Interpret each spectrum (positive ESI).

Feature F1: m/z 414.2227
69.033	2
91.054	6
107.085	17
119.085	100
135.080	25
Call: Tentative formulas, best first: C19H32N3O7+ 0.17; C17H37NO8P+ 0.12. Retention 744 s.

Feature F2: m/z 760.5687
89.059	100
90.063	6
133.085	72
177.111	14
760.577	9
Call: [M+NH4]+ of C38H78O13; a weak lead is CCCCCCCCCCCCCCOCCOCCOCCOCCOCCOCCOCCOCCOCCOCCOCCOCCO or something close to it. Likely class: Organooxygen compounds. Retention 854 s.
Structure candidates for C38H78O13 [M+NH4]+, most likely first: CCCCCCCCCCCCCCOCCOCCOCCOCCOCCOCCOCCOCCOCCOCCOCCOCCO, p=0.64; not listed, p=0.36
Peaks: 89.059 C4H9O2+; 133.085 C6H13O3+; 177.111 C8H17O4+; 760.577 C38H82NO13+ precursor

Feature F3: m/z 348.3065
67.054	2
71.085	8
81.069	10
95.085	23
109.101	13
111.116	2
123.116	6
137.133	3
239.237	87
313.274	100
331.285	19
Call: Probably MG 16:0, C19H38O4, as [M+NH4]+. Retention 876 s.
Peaks: 71.085 C5H11+; 81.069 C6H9+; 95.085 C7H11+; 109.101 C8H13+; 123.116 C9H15+; 239.237 C16H31O+; 313.274 C19H37O3+ loss of H2O + NH3; 331.285 C19H39O4+ loss of NH3

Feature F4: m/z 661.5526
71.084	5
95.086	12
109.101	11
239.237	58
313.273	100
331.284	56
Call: Tentative formulas, best first: C38H78O6P+ 0.57; C40H73N2O5+ 0.21. If right, neutral C38H77O6P, [M+H]+. If C38H78O6P+: fragment formulas: 313.273 C19H37O3+, 239.237 C16H31O+, 109.101 C8H13+, 95.086 C7H11+, 71.084 C5H11+. Retention 883 s.

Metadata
MS platform: impact II
Study design: Three clinical Burkholderia cenocepacia strains were grown in synthetic cystic fibrosis sputum medium (SCFM2) and LB, with or without trimethoprim, and harvested at 24 and 48 h. The study compares secondary metabolite production across medium, antibiotic and strain.
Preparation in this study: Cultures extracted by ethyl acetate liquid-liquid or C18 SPE; dried extracts in 80% MeOH; Kinetex C18 UHPLC, water/MeCN with formic acid, Bruker Impact II Qq-TOF, positive ESI, data-dependent MS/MS.
This injection: run type: standard; material: pyrazine N-oxide standard
Title: Burkholderia trimethoprim SCFM2vsLB
Accession: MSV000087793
